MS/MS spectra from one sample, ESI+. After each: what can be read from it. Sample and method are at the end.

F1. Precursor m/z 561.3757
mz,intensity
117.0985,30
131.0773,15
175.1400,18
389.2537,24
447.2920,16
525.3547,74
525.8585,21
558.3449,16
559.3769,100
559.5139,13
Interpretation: Neutral losses: 2 H2O to 525.3547. Retention 8.1 min.

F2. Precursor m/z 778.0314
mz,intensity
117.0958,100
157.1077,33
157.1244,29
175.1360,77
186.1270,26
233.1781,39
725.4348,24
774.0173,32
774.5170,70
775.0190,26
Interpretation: No annotation. Retention 8.3 min.

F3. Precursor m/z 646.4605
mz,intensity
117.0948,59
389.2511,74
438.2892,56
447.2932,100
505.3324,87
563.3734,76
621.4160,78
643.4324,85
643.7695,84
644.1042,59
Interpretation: Unknown. Retention 10.6 min.

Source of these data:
Organism: Mus musculus
Acquired on: impact
Time: day 21 post-infection
Latitude and longitude as deposited: 32.84 N, 117.26 W
Method: LC-MS C18 positive ESI, maXis Impact
Infection phase: post
Treatment: uninfected control
Extract: 50% methanol
Health: healthy
Material: feces
Keywords: Chagas, fecal, Trypanosoma cruzi
Accession: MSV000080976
